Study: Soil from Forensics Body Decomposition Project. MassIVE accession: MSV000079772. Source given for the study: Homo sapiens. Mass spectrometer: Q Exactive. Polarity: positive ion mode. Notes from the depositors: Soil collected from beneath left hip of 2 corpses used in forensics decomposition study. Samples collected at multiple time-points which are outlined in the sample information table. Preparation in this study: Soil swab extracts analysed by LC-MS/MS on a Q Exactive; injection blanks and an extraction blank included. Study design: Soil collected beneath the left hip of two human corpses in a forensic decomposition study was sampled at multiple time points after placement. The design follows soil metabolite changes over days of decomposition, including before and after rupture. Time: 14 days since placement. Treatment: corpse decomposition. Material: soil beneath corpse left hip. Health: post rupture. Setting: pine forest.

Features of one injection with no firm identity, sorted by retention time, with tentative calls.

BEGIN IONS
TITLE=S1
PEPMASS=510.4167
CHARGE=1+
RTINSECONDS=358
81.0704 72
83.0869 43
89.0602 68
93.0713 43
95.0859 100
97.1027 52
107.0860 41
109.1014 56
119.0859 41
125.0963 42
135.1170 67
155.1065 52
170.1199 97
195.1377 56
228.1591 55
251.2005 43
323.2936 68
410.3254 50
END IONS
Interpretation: Low-mass fragments fit 135.1170 C10H15+, 119.0859 C9H11+, 109.1014 C8H13+, 107.0860 C8H11+, 95.0859 C7H11+, 89.0602 C4H9O2+, 81.0704 C6H9+.

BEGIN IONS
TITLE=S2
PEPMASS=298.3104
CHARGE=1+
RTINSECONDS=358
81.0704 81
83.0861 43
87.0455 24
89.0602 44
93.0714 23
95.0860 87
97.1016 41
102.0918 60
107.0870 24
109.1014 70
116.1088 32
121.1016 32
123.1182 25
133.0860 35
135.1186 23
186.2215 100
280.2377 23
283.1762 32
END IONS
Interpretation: Low-mass fragments fit 102.0918 C5H12NO+, 97.1016 C7H13+, 95.0860 C7H11+, 89.0602 C4H9O2+, 83.0861 C6H11+, 81.0704 C6H9+.

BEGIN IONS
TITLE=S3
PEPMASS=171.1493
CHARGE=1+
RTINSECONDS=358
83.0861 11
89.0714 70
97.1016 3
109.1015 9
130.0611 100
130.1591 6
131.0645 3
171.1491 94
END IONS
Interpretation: C9H19N2O+; most likely C9H18N2O as [M+H]+. No structure assigned.

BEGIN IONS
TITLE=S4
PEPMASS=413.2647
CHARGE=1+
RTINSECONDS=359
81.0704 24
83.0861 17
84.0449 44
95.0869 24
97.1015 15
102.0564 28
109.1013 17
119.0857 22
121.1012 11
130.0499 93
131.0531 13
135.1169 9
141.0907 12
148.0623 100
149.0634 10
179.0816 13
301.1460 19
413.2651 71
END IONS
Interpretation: Tentative composition C21H37N2O6+. Confidence 0.63.
Peaks:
  81.0704 C6H9+
  83.0861 C6H11+
  84.0449 C4H6NO+
  97.1015 C7H13+
  109.1013 C8H13+
  119.0857 C9H11+
  130.0499 C5H8NO3+
  135.1169 C10H15+
  141.0907 C8H13O2+
  179.0816 C9H11N2O2+
  413.2651 C21H37N2O6+ (precursor)

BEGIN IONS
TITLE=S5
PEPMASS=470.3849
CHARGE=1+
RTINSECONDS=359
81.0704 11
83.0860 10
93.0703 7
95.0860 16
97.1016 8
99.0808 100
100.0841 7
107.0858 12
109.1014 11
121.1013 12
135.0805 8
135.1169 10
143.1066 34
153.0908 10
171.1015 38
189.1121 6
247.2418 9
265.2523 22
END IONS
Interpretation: Ranked ion formulas (unconfirmed): C27H52NO5+ (93% of fragment height). Under C27H52NO5+: fragments: 265.2523 C18H33O+, 247.2418 C18H31+, 189.1121 C9H17O4+, 171.1015 C9H15O3+, 153.0908 C9H13O2+, 143.1066 C8H15O2+, 135.1169 C10H15+, 135.0805 C9H11O+, 109.1014 C8H13+, 107.0858 C8H11+, 99.0808 C6H11O+, 97.1016 C7H13+, 95.0860 C7H11+, 93.0703 C7H9+, 83.0860 C6H11+, 81.0704 C6H9+.

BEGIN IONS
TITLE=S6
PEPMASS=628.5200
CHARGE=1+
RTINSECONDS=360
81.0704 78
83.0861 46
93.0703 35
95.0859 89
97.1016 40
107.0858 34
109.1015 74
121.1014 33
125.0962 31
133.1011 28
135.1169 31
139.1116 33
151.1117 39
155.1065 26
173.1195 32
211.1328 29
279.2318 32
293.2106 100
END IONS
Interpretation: Low-mass fragments fit 135.1169 C10H15+, 109.1015 C8H13+, 107.0858 C8H11+, 97.1016 C7H13+, 95.0859 C7H11+, 93.0703 C7H9+, 83.0861 C6H11+, 81.0704 C6H9+.

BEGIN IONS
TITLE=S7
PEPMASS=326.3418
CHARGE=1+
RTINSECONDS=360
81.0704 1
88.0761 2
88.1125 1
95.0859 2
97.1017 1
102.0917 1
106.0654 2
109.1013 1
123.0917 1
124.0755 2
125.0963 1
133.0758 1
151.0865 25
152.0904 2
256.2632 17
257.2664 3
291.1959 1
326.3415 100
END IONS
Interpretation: Tentative composition C21H44NO+. A better scan would help confirm this.

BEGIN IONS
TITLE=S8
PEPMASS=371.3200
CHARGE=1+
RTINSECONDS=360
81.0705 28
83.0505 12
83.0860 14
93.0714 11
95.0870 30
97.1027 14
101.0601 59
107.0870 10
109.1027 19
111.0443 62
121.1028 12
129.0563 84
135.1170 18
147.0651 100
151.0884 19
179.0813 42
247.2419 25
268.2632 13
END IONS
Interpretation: Low-mass fragments fit 135.1170 C10H15+, 111.0443 C6H7O2+, 101.0601 C5H9O2+, 83.0860 C6H11+, 81.0705 C6H9+.

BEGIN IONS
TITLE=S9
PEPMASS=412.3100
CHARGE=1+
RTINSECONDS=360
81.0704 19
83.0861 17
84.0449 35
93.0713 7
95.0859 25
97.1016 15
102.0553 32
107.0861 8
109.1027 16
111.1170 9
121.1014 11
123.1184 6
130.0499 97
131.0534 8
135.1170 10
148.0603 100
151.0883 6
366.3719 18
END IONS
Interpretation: Low-mass fragments fit 135.1170 C10H15+, 130.0499 C5H8NO3+, 111.1170 C8H15+, 107.0861 C8H11+, 102.0553 C4H8NO2+, 97.1016 C7H13+, 95.0859 C7H11+, 84.0449 C4H6NO+, 83.0861 C6H11+, 81.0704 C6H9+.

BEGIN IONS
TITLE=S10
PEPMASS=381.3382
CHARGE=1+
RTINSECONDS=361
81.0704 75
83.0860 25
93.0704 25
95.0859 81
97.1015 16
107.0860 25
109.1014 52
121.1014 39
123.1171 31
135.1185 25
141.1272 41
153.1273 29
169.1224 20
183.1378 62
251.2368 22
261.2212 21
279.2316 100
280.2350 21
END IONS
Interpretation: Low-mass fragments fit 169.1224 C10H17O2+, 153.1273 C10H17O+, 123.1171 C9H15+, 109.1014 C8H13+, 107.0860 C8H11+, 97.1015 C7H13+, 95.0859 C7H11+, 93.0704 C7H9+, 83.0860 C6H11+, 81.0704 C6H9+.

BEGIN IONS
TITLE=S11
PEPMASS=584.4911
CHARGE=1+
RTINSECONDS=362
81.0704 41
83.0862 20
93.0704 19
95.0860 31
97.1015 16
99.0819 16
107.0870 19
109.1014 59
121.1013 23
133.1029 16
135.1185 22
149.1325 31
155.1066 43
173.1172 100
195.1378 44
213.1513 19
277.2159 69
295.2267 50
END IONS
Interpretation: Tentative composition C34H66NO6+. Confidence 0.54.
Peaks:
  81.0704 C6H9+
  83.0862 C6H11+
  93.0704 C7H9+
  95.0860 C7H11+
  97.1015 C7H13+
  109.1014 C8H13+
  149.1325 C11H17+
  155.1066 C9H15O2+
  173.1172 C9H17O3+
  195.1378 C12H19O2+
  213.1513 C15H19N+•
  277.2159 C18H29O2+
  295.2267 C18H31O3+

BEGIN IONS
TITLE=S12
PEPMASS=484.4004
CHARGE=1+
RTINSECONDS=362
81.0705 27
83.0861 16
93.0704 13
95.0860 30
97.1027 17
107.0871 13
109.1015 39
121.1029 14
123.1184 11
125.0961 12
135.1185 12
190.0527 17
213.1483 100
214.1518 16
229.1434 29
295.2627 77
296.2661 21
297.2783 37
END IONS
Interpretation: C28H54NO5+; most likely C28H50O5 as [M+NH4]+. No structure assigned. Confidence 0.80.
Peaks:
  81.0705 C6H9+
  83.0861 C6H11+
  93.0704 C7H9+
  95.0860 C7H11+
  109.1015 C8H13+
  213.1483 C12H21O3+
  229.1434 C12H21O4+
  295.2627 C19H35O2+
  297.2783 C19H37O2+

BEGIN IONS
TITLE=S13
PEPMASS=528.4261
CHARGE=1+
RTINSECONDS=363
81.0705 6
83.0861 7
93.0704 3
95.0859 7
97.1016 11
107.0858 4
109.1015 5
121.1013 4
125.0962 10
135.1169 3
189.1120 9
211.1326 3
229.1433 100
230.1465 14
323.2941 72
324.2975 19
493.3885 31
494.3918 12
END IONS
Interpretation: Tentative composition C30H58NO6+. Confidence 0.76.
Peaks:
  81.0705 C6H9+
  83.0861 C6H11+
  95.0859 C7H11+
  97.1016 C7H13+
  109.1015 C8H13+
  189.1120 C9H17O4+
  229.1433 C12H21O4+
  323.2941 C21H39O2+
  493.3885 C30H53O5+ (H2O + NH3 lost)

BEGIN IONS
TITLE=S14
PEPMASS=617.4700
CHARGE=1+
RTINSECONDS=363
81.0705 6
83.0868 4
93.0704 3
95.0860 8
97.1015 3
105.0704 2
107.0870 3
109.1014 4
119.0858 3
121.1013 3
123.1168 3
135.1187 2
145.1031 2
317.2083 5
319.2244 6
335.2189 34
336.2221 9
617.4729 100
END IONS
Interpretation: Low-mass fragments fit 123.1168 C9H15+, 119.0858 C9H11+, 109.1014 C8H13+, 105.0704 C8H9+, 97.1015 C7H13+, 95.0860 C7H11+, 93.0704 C7H9+, 81.0705 C6H9+.

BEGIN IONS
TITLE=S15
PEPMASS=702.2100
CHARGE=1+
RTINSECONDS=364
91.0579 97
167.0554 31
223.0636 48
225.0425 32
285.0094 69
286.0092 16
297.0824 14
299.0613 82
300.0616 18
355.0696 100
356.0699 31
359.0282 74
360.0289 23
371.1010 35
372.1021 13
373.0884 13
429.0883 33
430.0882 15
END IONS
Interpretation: Likely siloxane background ion. Confidence 0.95.

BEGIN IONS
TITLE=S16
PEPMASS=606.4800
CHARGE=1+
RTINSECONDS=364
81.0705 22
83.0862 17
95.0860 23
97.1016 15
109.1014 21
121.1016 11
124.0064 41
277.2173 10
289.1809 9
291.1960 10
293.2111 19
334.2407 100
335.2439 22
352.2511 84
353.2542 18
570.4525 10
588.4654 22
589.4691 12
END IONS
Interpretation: Low-mass fragments fit 109.1014 C8H13+, 97.1016 C7H13+, 95.0860 C7H11+, 83.0862 C6H11+, 81.0705 C6H9+.

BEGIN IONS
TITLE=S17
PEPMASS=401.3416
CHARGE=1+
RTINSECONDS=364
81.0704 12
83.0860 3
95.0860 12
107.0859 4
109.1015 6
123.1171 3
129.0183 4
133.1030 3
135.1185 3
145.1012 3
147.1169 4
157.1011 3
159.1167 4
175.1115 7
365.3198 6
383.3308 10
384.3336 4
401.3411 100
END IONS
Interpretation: Likely 7-Oxocholesterol, CC(C)CCCC(C)C1CCC2C3C(=O)C=C4CC(O)CCC4(C)C3CCC12C or a close isomer (C27H44O2, [M+H]+). Likely class: Steroids and steroid derivatives. Confidence 0.74.
Peaks:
  81.0704 C6H9+
  83.0860 C6H11+
  95.0860 C7H11+
  107.0859 C8H11+
  109.1015 C8H13+
  123.1171 C9H15+
  145.1012 C11H13+
  147.1169 C11H15+
  157.1011 C12H13+
  159.1167 C12H15+
  175.1115 C12H15O+
  365.3198 C27H41+ (2 H2O lost)
  383.3308 C27H43O+ (H2O lost)
  401.3411 C27H45O2+ (precursor)
Ranked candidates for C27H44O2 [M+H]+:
  7-Oxocholesterol, CC(C)CCCC(C)C1CCC2C3C(=O)C=C4CC(O)CCC4(C)C3CCC12C, p=0.44
  CC(C)CCCC(C)C1CCC2C3C(=O)C4OC45CCCCC5(C)C3CCC12C, p=0.06
  7-Dehydrocholesterol 5,6-oxide, CC(C)CCCC(C)C1CCC2C3=CC4OC45CC(O)CCC5(C)C3CCC21C, p=0.04
  none of these, p=0.46

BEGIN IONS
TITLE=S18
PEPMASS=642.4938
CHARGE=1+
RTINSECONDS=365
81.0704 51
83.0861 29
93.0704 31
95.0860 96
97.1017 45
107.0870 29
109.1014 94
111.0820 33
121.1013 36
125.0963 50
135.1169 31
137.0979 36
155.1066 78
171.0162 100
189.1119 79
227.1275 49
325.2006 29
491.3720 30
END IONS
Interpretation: Tentative composition C36H68NO8+. Confidence 0.69.
Peaks:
  81.0704 C6H9+
  83.0861 C6H11+
  93.0704 C7H9+
  95.0860 C7H11+
  97.1017 C7H13+
  109.1014 C8H13+
  135.1169 C10H15+
  155.1066 C9H15O2+
  171.0162 C6H5NO5+•
  189.1119 C9H17O4+
  227.1275 C12H19O4+
  325.2006 C18H29O5+

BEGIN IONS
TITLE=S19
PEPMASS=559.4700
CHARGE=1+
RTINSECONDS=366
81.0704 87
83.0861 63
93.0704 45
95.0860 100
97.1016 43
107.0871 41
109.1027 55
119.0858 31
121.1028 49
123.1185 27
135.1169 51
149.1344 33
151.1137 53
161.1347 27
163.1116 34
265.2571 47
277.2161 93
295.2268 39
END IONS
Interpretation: The ion is C36H63O4+.

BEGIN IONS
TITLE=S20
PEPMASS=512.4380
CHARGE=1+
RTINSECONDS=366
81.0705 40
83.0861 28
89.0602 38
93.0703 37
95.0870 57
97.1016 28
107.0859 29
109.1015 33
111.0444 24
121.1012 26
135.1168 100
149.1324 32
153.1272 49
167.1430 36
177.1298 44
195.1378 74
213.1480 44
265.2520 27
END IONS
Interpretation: Low-mass fragments fit 149.1324 C11H17+, 135.1168 C10H15+, 111.0444 C6H7O2+, 109.1015 C8H13+, 107.0859 C8H11+, 97.1016 C7H13+, 93.0703 C7H9+, 89.0602 C4H9O2+, 83.0861 C6H11+, 81.0705 C6H9+.

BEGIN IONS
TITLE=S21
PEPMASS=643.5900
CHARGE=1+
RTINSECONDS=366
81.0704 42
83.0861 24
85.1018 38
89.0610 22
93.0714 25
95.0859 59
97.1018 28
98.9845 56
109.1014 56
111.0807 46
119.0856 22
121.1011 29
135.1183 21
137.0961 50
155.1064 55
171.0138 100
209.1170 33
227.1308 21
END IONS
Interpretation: Low-mass fragments fit 137.0961 C9H13O+, 119.0856 C9H11+, 111.0807 C7H11O+, 109.1014 C8H13+, 97.1018 C7H13+, 95.0859 C7H11+, 85.1018 C6H13+, 83.0861 C6H11+, 81.0704 C6H9+.

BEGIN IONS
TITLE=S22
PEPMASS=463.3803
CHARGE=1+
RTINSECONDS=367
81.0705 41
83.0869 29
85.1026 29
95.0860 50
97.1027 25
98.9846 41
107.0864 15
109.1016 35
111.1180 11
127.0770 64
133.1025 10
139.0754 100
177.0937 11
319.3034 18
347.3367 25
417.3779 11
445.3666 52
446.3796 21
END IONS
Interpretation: Low-mass fragments fit 109.1016 C8H13+, 95.0860 C7H11+, 81.0705 C6H9+.

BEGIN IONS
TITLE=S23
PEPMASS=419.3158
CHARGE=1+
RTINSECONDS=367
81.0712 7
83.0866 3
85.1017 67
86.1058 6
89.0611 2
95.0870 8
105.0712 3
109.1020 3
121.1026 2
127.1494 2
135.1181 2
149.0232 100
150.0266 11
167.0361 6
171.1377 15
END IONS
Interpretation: [M+H]+ of C26H42O4; a weak lead is Diisononyl phthalate, CC(C)CCCCCCOC(=O)c1ccccc1C(=O)OCCCCCCC(C)C or something close to it. Likely class: Benzene and substituted derivatives. A better scan would help confirm this. Confidence 0.60.
Peaks:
  85.1017 C6H13+
  149.0232 C8H5O3+
  171.1377 C10H19O2+
Ranked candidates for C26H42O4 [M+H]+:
  Diisononyl phthalate, CC(C)CCCCCCOC(=O)c1ccccc1C(=O)OCCCCCCC(C)C, p=0.60
  Bis(3,5,5-trimethylhexyl) phthalate, CC(CCOC(=O)c1ccccc1C(=O)OCCC(C)CC(C)(C)C)CC(C)(C)C, p=0.03
  none of these, p=0.37

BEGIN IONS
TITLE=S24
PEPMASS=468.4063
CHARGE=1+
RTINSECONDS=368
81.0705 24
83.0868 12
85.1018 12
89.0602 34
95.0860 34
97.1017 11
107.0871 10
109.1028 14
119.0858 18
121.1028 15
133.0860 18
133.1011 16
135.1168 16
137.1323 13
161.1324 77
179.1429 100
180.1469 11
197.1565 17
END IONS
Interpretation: Low-mass fragments fit 161.1324 C12H17+, 137.1323 C10H17+, 135.1168 C10H15+, 119.0858 C9H11+, 97.1017 C7H13+, 95.0860 C7H11+, 89.0602 C4H9O2+, 85.1018 C6H13+, 81.0705 C6H9+.

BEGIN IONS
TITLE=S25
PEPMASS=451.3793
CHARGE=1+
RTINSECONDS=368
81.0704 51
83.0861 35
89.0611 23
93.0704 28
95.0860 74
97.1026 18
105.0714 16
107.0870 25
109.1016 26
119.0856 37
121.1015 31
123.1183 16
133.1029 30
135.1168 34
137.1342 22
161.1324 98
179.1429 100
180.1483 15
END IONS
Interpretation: Low-mass fragments fit 161.1324 C12H17+, 135.1168 C10H15+, 119.0856 C9H11+, 109.1016 C8H13+, 95.0860 C7H11+, 93.0704 C7H9+, 83.0861 C6H11+, 81.0704 C6H9+. Ranked ion formulas (unconfirmed): C28H51O4+ (62% of fragment height). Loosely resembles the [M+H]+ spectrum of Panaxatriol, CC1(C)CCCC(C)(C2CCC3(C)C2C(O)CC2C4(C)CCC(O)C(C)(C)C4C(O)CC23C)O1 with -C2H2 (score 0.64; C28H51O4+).
